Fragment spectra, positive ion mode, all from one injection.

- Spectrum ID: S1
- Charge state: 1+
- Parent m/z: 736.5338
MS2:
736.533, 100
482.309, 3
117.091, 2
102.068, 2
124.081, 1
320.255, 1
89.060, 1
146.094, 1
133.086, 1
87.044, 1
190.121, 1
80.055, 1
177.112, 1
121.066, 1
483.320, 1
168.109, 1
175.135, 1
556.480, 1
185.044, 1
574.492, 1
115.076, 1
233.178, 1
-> Tentatively the lipid HexCer 34:2;O3 (C40H75NO9, [M+Na]+). Eluted at 380 s.
Peaks: 736.533 C40H75NNaO9+ precursor; 320.255 C18H35NNaO2+; 233.178 C15H23NO+•; 190.121 C10H17NNaO+; 185.044 C8H9O5+; 175.135 C12H17N+•; 146.094 C8H13NNa+; 117.091 C6H13O2+; 115.076 C6H11O2+; 87.044 C4H7O2+

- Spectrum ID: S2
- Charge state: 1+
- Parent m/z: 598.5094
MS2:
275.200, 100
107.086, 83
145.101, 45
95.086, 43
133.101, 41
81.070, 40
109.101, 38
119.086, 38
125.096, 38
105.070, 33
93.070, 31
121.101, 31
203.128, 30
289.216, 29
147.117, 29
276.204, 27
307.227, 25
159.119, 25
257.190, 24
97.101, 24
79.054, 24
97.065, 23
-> Small ions: 147.117 C11H15+, 145.101 C11H13+, 133.101 C10H13+, 121.101 C9H13+, 119.086 C9H11+, 109.101 C8H13+, 107.086 C8H11+, 105.070 C8H9+, 97.101 C7H13+, 95.086 C7H11+, 93.070 C7H9+, 81.070 C6H9+, 79.054 C6H7+. No confident formula. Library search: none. Eluted at 375 s.

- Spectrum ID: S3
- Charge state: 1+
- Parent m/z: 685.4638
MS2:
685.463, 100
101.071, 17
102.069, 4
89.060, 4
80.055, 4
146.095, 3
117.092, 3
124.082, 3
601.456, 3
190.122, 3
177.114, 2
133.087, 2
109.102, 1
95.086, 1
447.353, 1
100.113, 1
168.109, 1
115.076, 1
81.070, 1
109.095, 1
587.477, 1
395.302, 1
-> Small ions: 133.087 C6H13O3+, 115.076 C6H11O2+, 109.102 C8H13+, 101.071 C4H9N2O+, 100.113 C6H14N+, 95.086 C7H11+, 89.060 C4H9O2+, 81.070 C6H9+. No confident formula. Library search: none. Eluted at 382 s.

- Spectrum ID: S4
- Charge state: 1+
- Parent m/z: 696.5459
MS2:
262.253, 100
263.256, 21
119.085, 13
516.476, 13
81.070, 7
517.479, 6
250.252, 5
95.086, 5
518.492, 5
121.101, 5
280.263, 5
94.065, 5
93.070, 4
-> Tentatively the lipid HexCer 34:3;O2 (C40H73NO8, [M+H]+). Eluted at 380 s.
Peaks: 518.492 C34H64NO2+; 516.476 C34H62NO2+; 280.263 C18H34NO+; 262.253 C18H32N+; 250.252 C17H32N+; 121.101 C9H13+; 119.085 C9H11+; 95.086 C7H11+; 94.065 C6H8N+; 93.070 C7H9+; 81.070 C6H9+

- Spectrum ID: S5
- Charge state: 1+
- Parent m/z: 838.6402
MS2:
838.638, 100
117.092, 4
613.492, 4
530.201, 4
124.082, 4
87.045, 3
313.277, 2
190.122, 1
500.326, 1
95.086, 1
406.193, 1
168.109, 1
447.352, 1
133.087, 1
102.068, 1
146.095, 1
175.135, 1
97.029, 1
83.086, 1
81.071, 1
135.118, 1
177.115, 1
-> Best ion formula, uncertain: C46H89NNaO10+. Another ion of the same compound would help confirm this. Eluted at 377 s.
Peaks: 838.638 C46H89NNaO10+ precursor; 447.352 C31H45NO+•; 313.277 C22H35N+•; 190.122 C12H16NO+; 177.115 C11H15NO+•; 175.135 C12H17N+•; 146.095 C8H13NNa+; 97.029 C5H5O2+; 95.086 C7H11+; 87.045 C4H7O2+; 83.086 C6H11+; 81.071 C6H9+

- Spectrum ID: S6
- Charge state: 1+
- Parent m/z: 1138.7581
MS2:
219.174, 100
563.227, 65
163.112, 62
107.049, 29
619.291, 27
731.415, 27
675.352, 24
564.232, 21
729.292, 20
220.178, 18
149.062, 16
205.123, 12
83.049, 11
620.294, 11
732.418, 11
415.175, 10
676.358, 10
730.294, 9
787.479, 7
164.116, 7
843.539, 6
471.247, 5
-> Best ion formula, uncertain: C69H104NO12+. Eluted at 378 s.
Structure candidates for C69H100O12 [M+NH4]+, most likely first: CC(C)(C)c1cc(CCC(=O)OC(OC(=O)CCc2cc(C(C)(C)C)c(O)c(C(C)(C)C)c2)(OC(=O)CCc2cc(C(C)(C)C)c(O)c(C(C)(C)C)c2)OC(=O)CCc2cc(C(C)(C)C)c(O)c(C(C)(C)C)c2)cc(C(C)(C)C)c1O: 0.11; CC(C)(C)c1cc(CCC(=O)OCC(COC(=O)CCc2cc(C(C)(C)C)c(O)c(C(C)(C)C)c2)(COC(=O)CCc2cc(C(C)(C)C)c(O)c(C(C)(C)C)c2)COC(=O)CCc2cc(C(C)(C)C)c(O)c(C(C)(C)C)c2)ccc1O: 0.09; not listed: 0.80
Peaks: 843.539 C52H75O9+; 787.479 C48H67O9+; 731.415 C44H59O9+; 729.292 C41H45O12+; 675.352 C40H51O9+; 415.175 C23H27O7+; 219.174 C15H23O+; 205.123 C13H17O2+; 163.112 C11H15O+; 107.049 C7H7O+; 83.049 C5H7O+

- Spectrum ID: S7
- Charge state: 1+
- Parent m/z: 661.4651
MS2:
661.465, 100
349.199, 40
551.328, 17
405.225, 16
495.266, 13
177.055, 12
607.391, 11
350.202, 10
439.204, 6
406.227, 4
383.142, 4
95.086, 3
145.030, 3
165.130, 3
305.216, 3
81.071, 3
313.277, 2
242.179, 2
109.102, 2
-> Best ion formula, uncertain: C37H66NaO8+. Eluted at 376 s.
Structure candidates for C37H66O8 [M+Na]+, most likely first: CCCCCCCCCCCCCCCC(=O)OCC(O)COC(=O)CC=CCC1C(O)CC(O)C1C=CC(O)CCCCC: 0.24; CCCCCC(O)C=CC1C(O)CC(O)C1CC=CCC(=O)OCC(O)COC(=O)CCCCCCCCCCCCC(C)C: 0.13; not listed: 0.63
Peaks: 661.465 C37H66NaO8+ precursor; 405.225 C21H34NaO6+; 177.055 C10H9O3+; 109.102 C8H13+; 95.086 C7H11+; 81.071 C6H9+

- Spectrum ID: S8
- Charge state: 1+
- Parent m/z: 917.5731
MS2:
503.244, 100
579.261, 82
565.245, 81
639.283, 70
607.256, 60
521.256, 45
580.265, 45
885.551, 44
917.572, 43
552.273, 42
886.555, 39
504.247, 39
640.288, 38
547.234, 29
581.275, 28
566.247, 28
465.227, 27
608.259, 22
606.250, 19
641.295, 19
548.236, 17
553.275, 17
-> Losses from the precursor: CH4O to 885.551. No confident formula. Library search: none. Eluted at 376 s.

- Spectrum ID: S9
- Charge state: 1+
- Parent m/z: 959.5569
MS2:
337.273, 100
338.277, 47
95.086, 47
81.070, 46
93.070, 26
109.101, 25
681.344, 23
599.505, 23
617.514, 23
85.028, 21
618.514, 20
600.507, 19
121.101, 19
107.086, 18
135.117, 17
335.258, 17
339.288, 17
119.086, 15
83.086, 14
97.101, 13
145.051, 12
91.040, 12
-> Small ions: 135.117 C10H15+, 121.101 C9H13+, 119.086 C9H11+, 109.101 C8H13+, 107.086 C8H11+, 97.101 C7H13+, 95.086 C7H11+, 93.070 C7H9+, 91.040 C3H7O3+, 85.028 C4H5O2+, 83.086 C6H11+, 81.070 C6H9+. No confident formula. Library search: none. Eluted at 384 s.

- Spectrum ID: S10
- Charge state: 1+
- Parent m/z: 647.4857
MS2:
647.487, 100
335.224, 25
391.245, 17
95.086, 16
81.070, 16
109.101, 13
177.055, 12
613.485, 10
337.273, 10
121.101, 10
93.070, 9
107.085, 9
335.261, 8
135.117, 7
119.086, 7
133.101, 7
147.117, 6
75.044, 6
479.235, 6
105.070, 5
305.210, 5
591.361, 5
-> Best ion formula, uncertain: C37H68NaO7+. Another ion of the same compound would help confirm this. Eluted at 383 s.
Peaks: 647.487 C37H68NaO7+ precursor; 391.245 C21H36NaO5+; 335.224 C20H31O4+; 177.055 C10H9O3+; 147.117 C11H15+; 135.117 C10H15+; 133.101 C10H13+; 121.101 C9H13+; 119.086 C9H11+; 109.101 C8H13+; 107.085 C8H11+; 105.070 C8H9+; 95.086 C7H11+; 93.070 C7H9+; 81.070 C6H9+; 75.044 C3H7O2+

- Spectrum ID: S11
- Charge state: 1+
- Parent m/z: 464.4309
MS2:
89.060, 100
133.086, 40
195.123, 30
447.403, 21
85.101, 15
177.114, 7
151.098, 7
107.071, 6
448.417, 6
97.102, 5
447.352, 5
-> [M+NH4]+ of C26H54O5; a weak lead is 2-[2-[2-(2-octadecoxyethoxy)ethoxy]ethoxy]ethanol, CCCCCCCCCCCCCCCCCCOCCOCCOCCOCCO or something close to it. Likely class: Organooxygen compounds. Eluted at 376 s.
Structure candidates for C26H54O5 [M+NH4]+, most likely first: 2-[2-[2-(2-octadecoxyethoxy)ethoxy]ethoxy]ethanol, CCCCCCCCCCCCCCCCCCOCCOCCOCCOCCO: 0.69; not listed: 0.31
Peaks: 447.403 C26H55O5+; 195.123 C8H19O5+; 107.071 C4H11O3+; 97.102 C7H13+; 85.101 C6H13+

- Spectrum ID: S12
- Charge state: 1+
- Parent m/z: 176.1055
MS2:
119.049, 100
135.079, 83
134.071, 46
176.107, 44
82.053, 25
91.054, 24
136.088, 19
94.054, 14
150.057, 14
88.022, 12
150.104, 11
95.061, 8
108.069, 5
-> Best ion formula, uncertain: C11H14NO+. Eluted at 379 s.

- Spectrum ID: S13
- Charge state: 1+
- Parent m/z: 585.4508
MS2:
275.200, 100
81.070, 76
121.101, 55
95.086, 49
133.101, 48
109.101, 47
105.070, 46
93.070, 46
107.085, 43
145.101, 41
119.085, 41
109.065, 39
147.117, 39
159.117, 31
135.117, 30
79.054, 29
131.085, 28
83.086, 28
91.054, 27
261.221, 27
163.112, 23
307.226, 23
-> Best ion formula, uncertain: C37H61O5+. Eluted at 383 s.
Peaks: 307.226 C19H31O3+; 275.200 C18H27O2+; 261.221 C18H29O+; 163.112 C11H15O+; 159.117 C12H15+; 147.117 C11H15+; 145.101 C11H13+; 135.117 C10H15+; 133.101 C10H13+; 131.085 C10H11+; 121.101 C9H13+; 119.085 C9H11+; 109.101 C8H13+; 109.065 C7H9O+; 107.085 C8H11+; 105.070 C8H9+; 95.086 C7H11+; 93.070 C7H9+; 91.054 C7H7+; 83.086 C6H11+; 81.070 C6H9+; 79.054 C6H7+

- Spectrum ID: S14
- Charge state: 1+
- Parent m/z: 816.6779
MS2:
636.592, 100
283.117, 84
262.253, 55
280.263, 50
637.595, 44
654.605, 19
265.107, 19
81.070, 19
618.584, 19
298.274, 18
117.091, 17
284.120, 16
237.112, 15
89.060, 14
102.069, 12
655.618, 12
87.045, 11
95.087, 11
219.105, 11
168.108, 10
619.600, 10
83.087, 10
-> Small ions: 95.087 C7H11+, 89.060 C4H9O2+, 87.045 C4H7O2+, 83.087 C6H11+, 81.070 C6H9+. No confident formula. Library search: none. Eluted at 385 s.

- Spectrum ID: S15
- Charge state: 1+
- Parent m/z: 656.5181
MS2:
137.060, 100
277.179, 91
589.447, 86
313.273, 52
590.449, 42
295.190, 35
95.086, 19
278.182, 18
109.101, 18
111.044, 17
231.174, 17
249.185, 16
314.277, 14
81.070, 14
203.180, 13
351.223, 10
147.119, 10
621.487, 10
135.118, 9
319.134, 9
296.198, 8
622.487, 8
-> Small ions: 109.101 C8H13+, 95.086 C7H11+, 81.070 C6H9+. No confident formula. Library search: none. Eluted at 376 s.

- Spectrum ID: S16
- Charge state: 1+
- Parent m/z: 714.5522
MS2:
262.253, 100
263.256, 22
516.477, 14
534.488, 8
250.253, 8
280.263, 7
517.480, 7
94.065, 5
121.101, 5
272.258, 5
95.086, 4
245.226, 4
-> Tentatively the lipid HexCer 34:2;O3 (C40H75NO9, [M+H]+). Eluted at 380 s.
Peaks: 534.488 C34H64NO3+; 516.477 C34H62NO2+; 280.263 C18H34NO+; 272.258 C16H34NO2+; 262.253 C18H32N+; 250.253 C17H32N+; 245.226 C18H29+; 121.101 C9H13+; 95.086 C7H11+; 94.065 C6H8N+

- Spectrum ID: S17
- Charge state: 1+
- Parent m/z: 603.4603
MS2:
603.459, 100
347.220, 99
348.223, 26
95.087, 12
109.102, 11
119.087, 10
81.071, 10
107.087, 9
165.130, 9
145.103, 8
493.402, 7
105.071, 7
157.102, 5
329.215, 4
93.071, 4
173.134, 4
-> Likely formula C35H64O6 ([M+Na]+, ion C35H64NaO6+). Eluted at 375 s.
Peaks: 603.459 C35H64NaO6+ precursor; 347.220 C19H32NaO4+; 107.087 C8H11+; 105.071 C8H9+; 95.087 C7H11+; 93.071 C7H9+; 81.071 C6H9+

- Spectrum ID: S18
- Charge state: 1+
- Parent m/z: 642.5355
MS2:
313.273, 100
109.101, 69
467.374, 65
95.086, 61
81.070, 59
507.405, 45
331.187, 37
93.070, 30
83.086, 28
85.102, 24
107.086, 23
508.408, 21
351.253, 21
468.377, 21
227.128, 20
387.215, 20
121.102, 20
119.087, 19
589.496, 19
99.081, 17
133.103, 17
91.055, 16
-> Best ion formula, uncertain: C37H72NO7+. Eluted at 379 s.
Peaks: 467.374 C28H51O5+; 351.253 C21H35O4+; 313.273 C19H37O3+; 227.128 C12H19O4+; 109.101 C8H13+; 107.086 C8H11+; 99.081 C6H11O+; 95.086 C7H11+; 93.070 C7H9+; 91.055 C7H7+; 85.102 C6H13+; 83.086 C6H11+; 81.070 C6H9+

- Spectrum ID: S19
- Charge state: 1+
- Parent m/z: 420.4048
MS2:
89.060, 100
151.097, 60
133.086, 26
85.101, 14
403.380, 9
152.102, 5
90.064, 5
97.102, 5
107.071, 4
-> [M+NH4]+ of C24H50O4; a weak lead is 2-[2-(2-octadecoxyethoxy)ethoxy]ethanol, CCCCCCCCCCCCCCCCCCOCCOCCOCCO or something close to it. Eluted at 377 s.
Structure candidates for C24H50O4 [M+NH4]+, most likely first: 2-[2-(2-octadecoxyethoxy)ethoxy]ethanol, CCCCCCCCCCCCCCCCCCOCCOCCOCCO: 0.66; CC(C)CCCCCCCCCCCCCCCOCCOCCOCCO (in silico): 0.03; not listed: 0.31
Peaks: 403.380 C24H51O4+; 151.097 C6H15O4+; 107.071 C4H11O3+; 97.102 C7H13+; 85.101 C6H13+

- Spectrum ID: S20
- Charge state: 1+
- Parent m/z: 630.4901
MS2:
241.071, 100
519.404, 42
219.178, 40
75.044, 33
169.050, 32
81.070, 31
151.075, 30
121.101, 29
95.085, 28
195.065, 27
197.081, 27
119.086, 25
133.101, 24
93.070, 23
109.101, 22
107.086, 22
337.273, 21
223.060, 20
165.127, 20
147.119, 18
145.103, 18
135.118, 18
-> Best ion formula, uncertain: C35H68NO8+. A better scan would help confirm this. Eluted at 375 s.
Peaks: 519.404 C32H55O5+; 337.273 C21H37O3+; 241.071 C11H13O6+; 223.060 C11H11O5+; 197.081 C10H13O4+; 195.065 C10H11O4+; 169.050 C8H9O4+; 165.127 C11H17O+; 151.075 C9H11O2+; 133.101 C10H13+; 121.101 C9H13+; 119.086 C9H11+; 109.101 C8H13+; 107.086 C8H11+; 95.085 C7H11+; 93.070 C7H9+; 81.070 C6H9+; 75.044 C3H7O2+

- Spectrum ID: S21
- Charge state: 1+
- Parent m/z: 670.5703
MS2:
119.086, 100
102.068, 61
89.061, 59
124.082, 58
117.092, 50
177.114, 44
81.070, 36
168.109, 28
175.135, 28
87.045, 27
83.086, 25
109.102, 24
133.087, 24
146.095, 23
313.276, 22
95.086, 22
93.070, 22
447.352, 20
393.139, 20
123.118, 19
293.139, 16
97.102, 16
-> Small ions: 123.118 C9H15+, 119.086 C9H11+, 117.092 C6H13O2+, 109.102 C8H13+, 95.086 C7H11+, 93.070 C7H9+, 89.061 C4H9O2+, 87.045 C4H7O2+, 83.086 C6H11+, 81.070 C6H9+. No confident formula. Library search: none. Eluted at 382 s.

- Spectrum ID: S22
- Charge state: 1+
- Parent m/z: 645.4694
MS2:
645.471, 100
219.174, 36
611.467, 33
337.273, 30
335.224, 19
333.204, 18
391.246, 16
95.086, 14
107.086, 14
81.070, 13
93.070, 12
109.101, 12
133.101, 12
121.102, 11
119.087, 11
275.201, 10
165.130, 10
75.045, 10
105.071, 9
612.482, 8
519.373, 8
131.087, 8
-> Likely formula C37H66O7 ([M+Na]+, ion C37H66NaO7+). Eluted at 375 s.
Peaks: 645.471 C37H66NaO7+ precursor; 335.224 C20H31O4+; 333.204 C18H30NaO4+; 275.201 C18H27O2+; 219.174 C15H23O+; 133.101 C10H13+; 109.101 C8H13+; 107.086 C8H11+; 105.071 C8H9+; 95.086 C7H11+; 93.070 C7H9+; 81.070 C6H9+; 75.045 C3H7O2+

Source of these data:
Organism or sample type: Zea mays with Bacillus subtilis
Instrument: Q-Exactive
Preparation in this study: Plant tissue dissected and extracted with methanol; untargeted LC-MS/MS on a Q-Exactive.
Material: corn plant tissue
Treatment: Bacillus subtilis inoculation
Extract: methanol
Dataset: Corn-Bacillus Interaction V
